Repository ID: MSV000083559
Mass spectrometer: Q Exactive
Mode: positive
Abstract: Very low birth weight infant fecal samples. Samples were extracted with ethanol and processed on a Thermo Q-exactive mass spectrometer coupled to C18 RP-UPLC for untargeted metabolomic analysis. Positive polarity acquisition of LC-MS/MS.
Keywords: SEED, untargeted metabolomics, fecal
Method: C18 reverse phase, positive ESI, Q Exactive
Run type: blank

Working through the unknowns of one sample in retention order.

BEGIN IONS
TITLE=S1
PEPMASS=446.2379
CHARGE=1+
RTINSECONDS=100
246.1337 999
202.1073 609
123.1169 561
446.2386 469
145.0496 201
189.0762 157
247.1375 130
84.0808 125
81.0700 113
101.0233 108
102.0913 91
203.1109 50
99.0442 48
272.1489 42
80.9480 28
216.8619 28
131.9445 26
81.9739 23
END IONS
Tentative formulas, best first: C21H36NO9+ 0.57. If C21H36NO9+: main product ions: 272.1489 C13H22NO5+, 246.1337 C11H20NO5+, 202.1073 C9H16NO4+, 189.0762 C8H13O5+, 145.0496 C6H9O4+, 123.1169 C9H15+, 101.0233 C4H5O3+, 99.0442 C5H7O2+, 81.0700 C6H9+.

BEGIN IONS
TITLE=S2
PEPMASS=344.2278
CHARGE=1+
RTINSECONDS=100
163.0754 999 C10H11O2+
105.0335 748 C7H5O+
89.0597 667 C4H9O2+ (piece *CCOCCO)
133.0859 441 C6H13O3+ (piece *CCOCCOCCO)
327.2006 252 C14H31O8+
164.0793 140
177.1124 117 C8H17O4+ (piece *CCOCCOCCOCCO)
168.1382 112 C10H18NO+
106.0370 100
134.0894 36
102.0916 32
87.0442 27
328.2075 26
232.9272 23
123.1171 22
END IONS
[M+NH4]+ of C14H30O8, probably heptaethylene glycol, OCCOCCOCCOCCOCCOCCOCCO. Class: Organooxygen compounds. (p = 0.89).
Ranked candidates for C14H30O8 [M+NH4]+: 89% heptaethylene glycol, OCCOCCOCCOCCOCCOCCOCCO | 11% other

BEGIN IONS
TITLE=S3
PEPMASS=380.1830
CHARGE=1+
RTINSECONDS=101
166.0629 999 C10H9NNa+
84.0810 256 C5H10N+
380.1839 250 C21H27NNaO4+ (precursor)
123.1167 163 C9H15+
101.0602 30
204.8457 28
62.9878 25
END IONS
Tentative composition C21H27NNaO4+. (p = 0.52)

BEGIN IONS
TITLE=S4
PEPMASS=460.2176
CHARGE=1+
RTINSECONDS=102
202.1075 999 C9H16NO4+
260.1129 710 C11H18NO6+
123.1169 508 C9H15+
460.2187 478 C21H34NO10+ (precursor)
145.0494 221 C6H9O4+
203.0551 136 C8H11O6+
81.0700 124 C6H9+
261.1158 111
102.0915 99 C5H12NO+
84.0808 90 C5H10N+
216.1221 49 C10H18NO4+
203.1105 39
162.0757 34
67.0545 29
220.0825 29
191.0732 27
328.0127 26
80.9481 24
183.8818 24
99.0437 24
72.0150 22
END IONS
Tentative composition C21H34NO10+. (p = 0.58).
Ranked candidates for C21H33NO10 [M+H]+: 11% CC1(C)CC(OC(=O)CCC(=O)O)CC(C)(C)N1CCOC(=O)CCC(=O)OCC(=O)O (in silico) | 89% other

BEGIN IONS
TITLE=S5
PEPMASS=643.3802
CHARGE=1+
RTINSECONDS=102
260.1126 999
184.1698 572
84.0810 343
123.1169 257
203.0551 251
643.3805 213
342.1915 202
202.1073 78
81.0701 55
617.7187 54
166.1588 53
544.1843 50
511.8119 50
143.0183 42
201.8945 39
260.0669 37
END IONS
Small ions: 166.1588 C11H20N+, 123.1169 C9H15+, 84.0810 C5H10N+, 81.0701 C6H9+.

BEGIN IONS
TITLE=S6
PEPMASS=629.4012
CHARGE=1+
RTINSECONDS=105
102.0914 999 C5H12NO+
246.1342 226 C11H20NO5+
123.1169 152 C9H15+
629.4009 138 C32H57N2O10+ (precursor)
84.0810 134 C5H10N+
202.1076 77 C9H16NO4+
328.2133 72 C17H30NO5+
128.1069 54 C7H14NO+
385.2702 48 C20H37N2O5+
81.0700 47 C6H9+
184.1696 44 C11H22NO+
103.0948 38
145.0495 38
189.0759 35
166.1592 33
END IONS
Tentative composition C32H57N2O10+. (p = 0.60).
Ranked candidates for C32H56N2O10 [M+H]+: 14% CC1(C)CC(OC(=O)CCC(=O)OCCOC(=O)CCC(=O)OC2CC(C)(C)N(CCO)C(C)(C)C2)CC(C)(C)N1CCO (in silico) | 86% other

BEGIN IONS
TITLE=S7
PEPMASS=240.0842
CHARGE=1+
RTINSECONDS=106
172.0970 999 C8H14NO3+
87.0442 829 C4H7O2+
105.0336 532 C7H5O+
163.0753 496
158.0814 407 C7H12NO3+
59.0497 326 C3H7O+
99.0440 228 C5H7O2+
89.0597 206 C4H9O2+
95.0855 142 C7H11+
240.0846 85 C9H15NNaO5+ (precursor)
95.0493 67 C6H7O+
81.0698 61 C6H9+
57.0703 60 C4H9+
173.1008 59
221.1177 59
109.0648 58 C7H9O+
181.0855 54
164.0790 54
71.0494 51 C4H7O+
106.0364 51
223.1329 49
125.0960 48 C8H13O+
123.0803 47 C8H11O+
99.0802 46 C6H11O+
205.1221 43
88.0473 40
133.0861 40
69.0703 39
93.0699 37
180.0638 36
122.1132 35
118.1310 35
149.0960 34
END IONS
Ion C9H15NNaO5+, likely [M+Na]+ of C9H15NO5; structure open. Another ion of the same compound would help confirm this. (p = 0.77)

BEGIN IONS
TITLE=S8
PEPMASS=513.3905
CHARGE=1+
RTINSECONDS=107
130.1227 999 C7H16NO+
513.3904 468 C28H53N2O6+ (precursor)
184.1696 279 C11H22NO+
123.1169 112 C9H15+
84.0809 92 C5H10N+
131.1260 90
413.3023 40 C22H41N2O5+
156.1385 31
81.0701 25
202.1073 23
212.2017 23
185.1732 22
END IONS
[M+H]+ of C28H52N2O6; a weak lead is CCCON1C(C)(C)CC(OC(=O)CCC(=O)OC2CC(C)(C)N(OCCC)C(C)(C)C2)CC1(C)C or something close to it. (p = 0.51)

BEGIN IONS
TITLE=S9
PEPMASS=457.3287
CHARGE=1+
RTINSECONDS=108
102.0915 999 C5H12NO+
457.3309 548 C24H45N2O6+ (precursor)
123.1169 140 C9H15+
74.0604 77 C3H8NO+
128.1071 53 C7H14NO+
80.9481 52
439.4104 38
168.0694 36
159.8318 35
79.0603 31
END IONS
Tentative composition C24H45N2O6+. (p = 0.54).
Ranked candidates for C24H44N2O6 [M+H]+: 30% bis[1-(2-hydroxyethyl)-2,2,6,6-tetramethylpiperidin-4-yl], CC1(C)CC(OC(=O)C(=O)OC2CC(C)(C)N(CCO)C(C)(C)C2)CC(C)(C)N1CCO | 70% other

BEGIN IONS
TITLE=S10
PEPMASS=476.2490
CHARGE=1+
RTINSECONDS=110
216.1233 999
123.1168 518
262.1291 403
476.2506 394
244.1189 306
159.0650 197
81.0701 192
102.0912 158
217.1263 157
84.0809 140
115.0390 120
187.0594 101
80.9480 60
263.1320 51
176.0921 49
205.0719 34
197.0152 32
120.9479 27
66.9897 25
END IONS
Small ions: 123.1168 C9H15+, 115.0390 C5H7O3+, 84.0809 C5H10N+, 81.0701 C6H9+.

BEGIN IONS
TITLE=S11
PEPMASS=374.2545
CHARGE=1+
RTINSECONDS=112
130.1228 999 C7H16NO+
374.2554 438 C19H36NO6+ (precursor)
123.1169 247 C9H15+
90.0912 123 C4H12NO+
81.0702 80 C6H9+
145.0500 78 C6H9O4+
131.1264 70
160.0971 58 C7H14NO3+
202.1079 29
84.0811 29
124.1208 28
156.1390 25
END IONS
Tentative composition C19H36NO6+. (p = 0.53)

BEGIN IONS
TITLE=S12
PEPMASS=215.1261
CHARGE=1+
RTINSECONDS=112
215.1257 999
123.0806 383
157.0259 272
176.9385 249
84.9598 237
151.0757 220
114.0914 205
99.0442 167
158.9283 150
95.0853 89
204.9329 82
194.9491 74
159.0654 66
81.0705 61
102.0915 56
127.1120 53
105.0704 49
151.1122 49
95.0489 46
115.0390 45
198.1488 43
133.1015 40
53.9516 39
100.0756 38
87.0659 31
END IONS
Small ions: 115.0390 C5H7O3+, 95.0853 C7H11+.

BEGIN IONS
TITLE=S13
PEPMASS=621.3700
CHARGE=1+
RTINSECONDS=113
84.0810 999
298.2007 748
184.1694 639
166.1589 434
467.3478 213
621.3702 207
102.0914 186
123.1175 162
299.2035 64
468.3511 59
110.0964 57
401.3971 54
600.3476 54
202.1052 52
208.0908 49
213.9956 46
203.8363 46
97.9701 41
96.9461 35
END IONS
Small ions: 166.1589 C11H20N+, 123.1175 C9H15+, 110.0964 C7H12N+, 84.0810 C5H10N+.

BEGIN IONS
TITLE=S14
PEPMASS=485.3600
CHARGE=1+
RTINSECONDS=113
102.0914 999 C5H12NO+
485.3600 469 C26H49N2O6+ (precursor)
123.1170 190 C9H15+
81.0697 117 C6H9+
184.1703 68 C11H22NO+ (piece *C1CC(C)(C)N(CCO)C(C)(C)C1)
128.1073 61 C7H14NO+
90.9765 49
302.1934 46
268.1639 32
190.9158 32
74.0714 30
END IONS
[M+H]+ of C26H48N2O6, probably CC1(C)CC(OC(=O)CCC(=O)OC2CC(C)(C)N(CCO)C(C)(C)C2)CC(C)(C)N1CCO. (p = 0.71).
Ranked candidates for C26H48N2O6 [M+H]+: 71% CC1(C)CC(OC(=O)CCC(=O)OC2CC(C)(C)N(CCO)C(C)(C)C2)CC(C)(C)N1CCO | 4% CCON1C(C)(C)CC(OC(=O)CCC(=O)OC2CC(C)(C)N(OCC)C(C)(C)C2)CC1(C)C | 25% other

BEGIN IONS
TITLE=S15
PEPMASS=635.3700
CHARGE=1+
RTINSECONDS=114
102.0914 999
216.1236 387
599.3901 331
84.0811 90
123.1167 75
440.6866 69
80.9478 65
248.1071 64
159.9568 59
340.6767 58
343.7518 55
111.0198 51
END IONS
Small ions: 123.1167 C9H15+, 84.0811 C5H10N+.

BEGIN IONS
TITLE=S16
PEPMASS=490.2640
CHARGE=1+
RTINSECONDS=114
102.0915 999 C5H12NO+
490.2664 198 C23H40NO10+ (precursor)
123.1168 168 C9H15+
84.0809 40 C5H10N+
81.0700 33
62.0606 30
184.1698 25
103.0948 25
208.8920 22
145.0489 20
END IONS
Tentative composition C23H40NO10+. This scan alone may not settle the call. (p = 0.64)
